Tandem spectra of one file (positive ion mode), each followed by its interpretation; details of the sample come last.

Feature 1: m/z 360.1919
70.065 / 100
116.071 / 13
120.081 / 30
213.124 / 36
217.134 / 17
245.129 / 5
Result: Likely Phe-Pro-Pro, NC(Cc1ccccc1)C(=O)N1CCCC1C(=O)N1CCCC1C(=O)O or a close isomer (C19H25N3O4, [M+H]+). Likely class: Polypeptides. RT 2.9 min.
Annotated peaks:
70.065 C4H8N+
116.071 C5H10NO2+
120.081 C8H10N+
213.124 C10H17N2O3+
217.134 C13H17N2O+
245.129 C14H17N2O2+
Structure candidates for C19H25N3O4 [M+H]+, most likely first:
Phe-Pro-Pro, NC(Cc1ccccc1)C(=O)N1CCCC1C(=O)N1CCCC1C(=O)O: 73%
other: 27%

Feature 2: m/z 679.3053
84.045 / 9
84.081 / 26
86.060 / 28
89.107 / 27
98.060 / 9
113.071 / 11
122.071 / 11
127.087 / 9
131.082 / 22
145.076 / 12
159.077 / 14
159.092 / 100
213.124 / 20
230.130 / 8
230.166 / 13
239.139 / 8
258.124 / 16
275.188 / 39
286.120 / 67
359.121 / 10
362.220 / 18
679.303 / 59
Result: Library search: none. No formula scored well. Small ions: 159.092 C10H11N2+, 159.077 C6H11N2O3+, 145.076 C9H9N2+, 131.082 C5H11N2O2+, 127.087 C6H11N2O+, 122.071 C6H8N3+, 113.071 C5H9N2O+, 98.060 C5H8NO+, 89.107 C4H13N2+, 86.060 C4H8NO+, 84.081 C5H10N+, 84.045 C4H6NO+. RT 2.9 min.

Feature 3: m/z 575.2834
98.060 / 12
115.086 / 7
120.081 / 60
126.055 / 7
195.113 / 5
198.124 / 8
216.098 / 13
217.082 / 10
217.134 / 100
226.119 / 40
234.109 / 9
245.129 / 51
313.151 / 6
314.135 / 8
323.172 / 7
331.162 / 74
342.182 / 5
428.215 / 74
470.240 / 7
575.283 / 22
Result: Likely NC(=O)CCC(NC(=O)C1CCCN1C(=O)C1CCCN1C(=O)C(N)Cc1ccccc1)C(=O)NC(CO)C(=O)O or a close isomer (C27H38N6O8, [M+H]+). RT 2.9 min.
Annotated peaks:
98.060 C5H8NO+
115.086 C5H11N2O+
120.081 C8H10N+
126.055 C6H8NO2+
195.113 C10H15N2O2+
198.124 C9H16N3O2+
216.098 C8H14N3O4+
217.134 C13H17N2O+
226.119 C10H16N3O3+
234.109 C8H16N3O5+
245.129 C14H17N2O2+
313.151 C13H21N4O5+
314.135 C13H20N3O6+
323.172 C15H23N4O4+
331.162 C13H23N4O6+
342.182 C19H24N3O3+
428.215 C18H30N5O7+
470.240 C24H32N5O5+
575.283 C27H39N6O8+ precursor
Structure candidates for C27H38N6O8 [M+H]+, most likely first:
NC(=O)CCC(NC(=O)C1CCCN1C(=O)C1CCCN1C(=O)C(N)Cc1ccccc1)C(=O)NC(CO)C(=O)O: 78%
other: 22%

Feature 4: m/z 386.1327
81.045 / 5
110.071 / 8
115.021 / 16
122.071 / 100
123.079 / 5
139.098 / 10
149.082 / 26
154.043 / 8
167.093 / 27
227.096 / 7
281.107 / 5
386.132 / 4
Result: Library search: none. No formula scored well. Small ions: 167.093 C7H11N4O+, 149.082 C7H9N4+, 139.098 C6H11N4+, 122.071 C6H8N3+, 110.071 C5H8N3+. RT 2.9 min.

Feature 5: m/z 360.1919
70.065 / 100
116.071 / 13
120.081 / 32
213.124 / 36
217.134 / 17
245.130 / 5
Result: Likely Phe-Pro-Pro, NC(Cc1ccccc1)C(=O)N1CCCC1C(=O)N1CCCC1C(=O)O or a close isomer (C19H25N3O4, [M+H]+). RT 3.0 min.
Annotated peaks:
70.065 C4H8N+
116.071 C5H10NO2+
120.081 C8H10N+
213.124 C10H17N2O3+
217.134 C13H17N2O+
Structure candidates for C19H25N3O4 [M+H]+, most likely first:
Phe-Pro-Pro, NC(Cc1ccccc1)C(=O)N1CCCC1C(=O)N1CCCC1C(=O)O: 73%
other: 27%

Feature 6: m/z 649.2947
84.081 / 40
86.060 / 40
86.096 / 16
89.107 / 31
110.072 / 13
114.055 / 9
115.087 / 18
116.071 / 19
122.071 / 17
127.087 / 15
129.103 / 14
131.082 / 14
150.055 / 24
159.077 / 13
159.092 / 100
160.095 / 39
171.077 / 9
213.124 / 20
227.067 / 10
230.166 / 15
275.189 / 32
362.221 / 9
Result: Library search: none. No formula scored well. Small ions: 171.077 C7H11N2O3+, 159.092 C10H11N2+, 131.082 C5H11N2O2+, 129.103 C6H13N2O+, 127.087 C6H11N2O+, 122.071 C6H8N3+, 116.071 C5H10NO2+, 115.087 C5H11N2O+, 114.055 C5H8NO2+, 110.072 C5H8N3+, 89.107 C4H13N2+, 86.096 C5H12N+, 86.060 C4H8NO+, 84.081 C5H10N+. RT 3.0 min.

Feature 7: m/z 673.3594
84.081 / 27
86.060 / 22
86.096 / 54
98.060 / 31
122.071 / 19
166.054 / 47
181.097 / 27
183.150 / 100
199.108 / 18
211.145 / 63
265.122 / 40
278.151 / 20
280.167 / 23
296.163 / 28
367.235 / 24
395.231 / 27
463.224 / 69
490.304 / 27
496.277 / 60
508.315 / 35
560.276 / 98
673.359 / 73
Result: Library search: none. No formula scored well. Small ions: 122.071 C6H8N3+, 98.060 C5H8NO+, 86.096 C5H12N+, 86.060 C4H8NO+, 84.081 C5H10N+. RT 3.0 min.

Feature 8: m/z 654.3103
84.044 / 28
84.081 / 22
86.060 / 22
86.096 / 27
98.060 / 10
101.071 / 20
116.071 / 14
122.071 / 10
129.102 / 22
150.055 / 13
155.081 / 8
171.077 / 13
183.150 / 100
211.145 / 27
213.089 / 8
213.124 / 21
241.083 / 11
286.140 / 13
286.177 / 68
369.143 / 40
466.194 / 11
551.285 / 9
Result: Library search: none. No formula scored well. Small ions: 171.077 C7H11N2O3+, 155.081 C7H11N2O2+, 129.102 C6H13N2O+, 122.071 C6H8N3+, 116.071 C5H10NO2+, 101.071 C4H9N2O+, 98.060 C5H8NO+, 86.096 C5H12N+, 86.060 C4H8NO+, 84.081 C5H10N+, 84.044 C4H6NO+. RT 3.0 min.

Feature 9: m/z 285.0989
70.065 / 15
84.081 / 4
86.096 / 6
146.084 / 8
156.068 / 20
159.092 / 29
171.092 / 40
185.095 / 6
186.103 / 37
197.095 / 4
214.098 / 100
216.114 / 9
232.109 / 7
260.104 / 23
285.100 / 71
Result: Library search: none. Formula candidates: C14H13N4O3+ 0.76. The first would be C14H12N4O3 as [M+H]+. If C14H13N4O3+: fragment formulas: 214.098 C12H12N3O+, 186.103 C11H12N3+, 171.092 C11H11N2+, 159.092 C10H11N2+, 70.065 C4H8N+. RT 3.0 min.

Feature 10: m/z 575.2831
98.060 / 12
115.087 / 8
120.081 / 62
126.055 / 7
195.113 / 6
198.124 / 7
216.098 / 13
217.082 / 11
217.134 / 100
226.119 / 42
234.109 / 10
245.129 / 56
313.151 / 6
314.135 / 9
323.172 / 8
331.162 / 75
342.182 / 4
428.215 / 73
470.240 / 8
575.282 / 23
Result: Likely NC(=O)CCC(NC(=O)C1CCCN1C(=O)C1CCCN1C(=O)C(N)Cc1ccccc1)C(=O)NC(CO)C(=O)O or a close isomer (C27H38N6O8, [M+H]+). RT 3.0 min.
Annotated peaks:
98.060 C5H8NO+
115.087 C5H11N2O+
120.081 C8H10N+
126.055 C6H8NO2+
195.113 C10H15N2O2+
198.124 C9H16N3O2+
216.098 C8H14N3O4+
217.134 C13H17N2O+
226.119 C10H16N3O3+
234.109 C8H16N3O5+
245.129 C14H17N2O2+
313.151 C13H21N4O5+
314.135 C13H20N3O6+
323.172 C15H23N4O4+
331.162 C13H23N4O6+
342.182 C19H24N3O3+
428.215 C18H30N5O7+
470.240 C24H32N5O5+
575.282 C27H39N6O8+ precursor
Structure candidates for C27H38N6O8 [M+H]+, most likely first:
NC(=O)CCC(NC(=O)C1CCCN1C(=O)C1CCCN1C(=O)C(N)Cc1ccccc1)C(=O)NC(CO)C(=O)O: 78%
other: 22%

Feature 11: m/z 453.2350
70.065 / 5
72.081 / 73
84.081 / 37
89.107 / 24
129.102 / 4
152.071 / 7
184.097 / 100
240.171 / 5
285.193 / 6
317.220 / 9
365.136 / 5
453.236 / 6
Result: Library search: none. Formula candidates: C21H33N4O7+ 0.30. Small ions: 152.071 C8H10NO2+, 89.107 C4H13N2+, 84.081 C5H10N+, 72.081 C4H10N+, 70.065 C4H8N+. RT 3.0 min.

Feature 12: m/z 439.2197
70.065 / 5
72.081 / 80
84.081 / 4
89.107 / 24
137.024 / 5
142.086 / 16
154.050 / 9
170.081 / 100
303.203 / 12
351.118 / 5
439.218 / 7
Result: Best ion formula, uncertain: C20H31N4O7+. Another ion of the same compound would help confirm this. RT 3.0 min.
Annotated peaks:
70.065 C4H8N+
72.081 C4H10N+
84.081 C5H10N+
89.107 C4H13N2+
137.024 C7H5O3+
142.086 C7H12NO2+
154.050 C7H8NO3+
170.081 C8H12NO3+
303.203 C13H27N4O4+
351.118 C16H19N2O7+
439.218 C20H31N4O7+ precursor

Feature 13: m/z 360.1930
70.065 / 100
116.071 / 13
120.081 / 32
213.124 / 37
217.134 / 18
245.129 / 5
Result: Likely Phe-Pro-Pro, NC(Cc1ccccc1)C(=O)N1CCCC1C(=O)N1CCCC1C(=O)O or a close isomer (C19H25N3O4, [M+H]+). RT 3.0 min.
Annotated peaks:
70.065 C4H8N+
116.071 C5H10NO2+
120.081 C8H10N+
213.124 C10H17N2O3+
217.134 C13H17N2O+
245.129 C14H17N2O2+
Structure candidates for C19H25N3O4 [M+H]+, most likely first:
Phe-Pro-Pro, NC(Cc1ccccc1)C(=O)N1CCCC1C(=O)N1CCCC1C(=O)O: 73%
other: 27%

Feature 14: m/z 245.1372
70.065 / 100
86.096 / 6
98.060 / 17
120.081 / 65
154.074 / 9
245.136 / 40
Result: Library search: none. No formula scored well. Small ions: 120.081 C8H10N+, 98.060 C5H8NO+, 86.096 C5H12N+, 70.065 C4H8N+. RT 3.0 min.

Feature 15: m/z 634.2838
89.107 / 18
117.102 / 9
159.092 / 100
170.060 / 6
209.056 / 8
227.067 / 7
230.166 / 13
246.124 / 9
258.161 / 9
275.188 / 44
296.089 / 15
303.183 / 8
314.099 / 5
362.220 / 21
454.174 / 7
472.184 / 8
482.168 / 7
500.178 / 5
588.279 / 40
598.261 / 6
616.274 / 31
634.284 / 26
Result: C28H40N7O10+; most likely C28H39N7O10 as [M+H]+. No structure assigned. RT 3.0 min.
Annotated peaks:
89.107 C4H13N2+
117.102 C5H13N2O+
159.092 C10H11N2+
170.060 C11H8NO+
230.166 C14H20N3+
246.124 C13H16N3O2+
258.161 C15H20N3O+
275.188 C17H25NO2+•
362.220 C18H28N5O3+
500.178 C23H26N5O8+
588.279 C27H38N7O8+
598.261 C28H36N7O8+
616.274 C28H38N7O9+
634.284 C28H40N7O10+ precursor

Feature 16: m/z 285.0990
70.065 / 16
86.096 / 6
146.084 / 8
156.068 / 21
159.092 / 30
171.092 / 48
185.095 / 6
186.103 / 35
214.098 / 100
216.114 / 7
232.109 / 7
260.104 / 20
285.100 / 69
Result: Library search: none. Formula candidates: C14H13N4O3+ 0.74. The first would be C14H12N4O3 as [M+H]+. If C14H13N4O3+: assigned ions: 214.098 C12H12N3O+, 186.103 C11H12N3+, 171.092 C11H11N2+, 159.092 C10H11N2+, 70.065 C4H8N+. RT 3.1 min.

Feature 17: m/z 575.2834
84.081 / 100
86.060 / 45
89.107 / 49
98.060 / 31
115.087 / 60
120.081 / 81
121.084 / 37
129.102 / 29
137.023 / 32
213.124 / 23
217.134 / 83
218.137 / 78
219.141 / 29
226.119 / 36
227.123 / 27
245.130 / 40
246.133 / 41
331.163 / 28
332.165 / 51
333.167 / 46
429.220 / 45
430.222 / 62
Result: Best ion formula, uncertain: C27H39N6O8+. RT 3.1 min.
Annotated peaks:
84.081 C5H10N+
86.060 C4H8NO+
89.107 C4H13N2+
98.060 C5H8NO+
115.087 C5H11N2O+
120.081 C8H10N+
129.102 C6H13N2O+
137.023 C7H5O3+
213.124 C10H17N2O3+
217.134 C13H17N2O+
226.119 C10H16N3O3+
331.163 C15H25NO7+•
332.165 C22H22NO2+
333.167 C15H21N6O3+
430.222 C24H32NO6+

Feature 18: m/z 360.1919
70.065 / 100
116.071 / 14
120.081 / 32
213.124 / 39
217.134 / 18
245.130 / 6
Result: Likely Phe-Pro-Pro, NC(Cc1ccccc1)C(=O)N1CCCC1C(=O)N1CCCC1C(=O)O or a close isomer (C19H25N3O4, [M+H]+). RT 3.1 min.
Annotated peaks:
70.065 C4H8N+
116.071 C5H10NO2+
120.081 C8H10N+
213.124 C10H17N2O3+
217.134 C13H17N2O+
Structure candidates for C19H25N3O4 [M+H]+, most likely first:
Phe-Pro-Pro, NC(Cc1ccccc1)C(=O)N1CCCC1C(=O)N1CCCC1C(=O)O: 73%
other: 27%

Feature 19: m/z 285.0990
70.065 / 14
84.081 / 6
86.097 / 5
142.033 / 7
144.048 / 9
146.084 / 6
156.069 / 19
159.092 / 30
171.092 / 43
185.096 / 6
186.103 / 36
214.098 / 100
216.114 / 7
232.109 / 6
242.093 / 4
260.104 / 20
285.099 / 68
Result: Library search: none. Formula candidates: C14H13N4O3+ 0.81. The first would be C14H12N4O3 as [M+H]+. If C14H13N4O3+: fragment formulas: 242.093 C13H12N3O2+, 214.098 C12H12N3O+, 186.103 C11H12N3+, 171.092 C11H11N2+, 159.092 C10H11N2+, 70.065 C4H8N+. RT 3.1 min.

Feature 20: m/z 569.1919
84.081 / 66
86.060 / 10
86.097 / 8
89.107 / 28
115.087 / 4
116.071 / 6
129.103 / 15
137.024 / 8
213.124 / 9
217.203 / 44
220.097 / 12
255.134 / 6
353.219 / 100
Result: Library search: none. No formula scored well. Small ions: 129.103 C6H13N2O+, 116.071 C5H10NO2+, 89.107 C4H13N2+, 86.097 C5H12N+, 86.060 C4H8NO+, 84.081 C5H10N+. RT 3.2 min.

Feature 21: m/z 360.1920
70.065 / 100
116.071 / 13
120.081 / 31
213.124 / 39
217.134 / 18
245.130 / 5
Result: Likely Phe-Pro-Pro, NC(Cc1ccccc1)C(=O)N1CCCC1C(=O)N1CCCC1C(=O)O or a close isomer (C19H25N3O4, [M+H]+). RT 3.2 min.
Annotated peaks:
70.065 C4H8N+
116.071 C5H10NO2+
120.081 C8H10N+
213.124 C10H17N2O3+
217.134 C13H17N2O+
Structure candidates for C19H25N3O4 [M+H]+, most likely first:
Phe-Pro-Pro, NC(Cc1ccccc1)C(=O)N1CCCC1C(=O)N1CCCC1C(=O)O: 73%
other: 27%

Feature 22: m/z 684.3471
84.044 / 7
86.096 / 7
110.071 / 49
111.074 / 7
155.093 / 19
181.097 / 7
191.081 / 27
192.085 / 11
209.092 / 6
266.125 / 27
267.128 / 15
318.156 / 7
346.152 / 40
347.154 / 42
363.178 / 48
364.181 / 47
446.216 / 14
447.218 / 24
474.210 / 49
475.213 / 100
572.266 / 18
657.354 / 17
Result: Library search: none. No formula scored well. Small ions: 155.093 C6H11N4O+, 110.071 C5H8N3+, 86.096 C5H12N+, 84.044 C4H6NO+. RT 3.3 min.

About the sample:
Sample origin: Burkholderia
MS platform: Orbitrap ID-X
Sample metadata: extract: XAD resin; method: Orbitrap ID-X LC-MS/MS
Data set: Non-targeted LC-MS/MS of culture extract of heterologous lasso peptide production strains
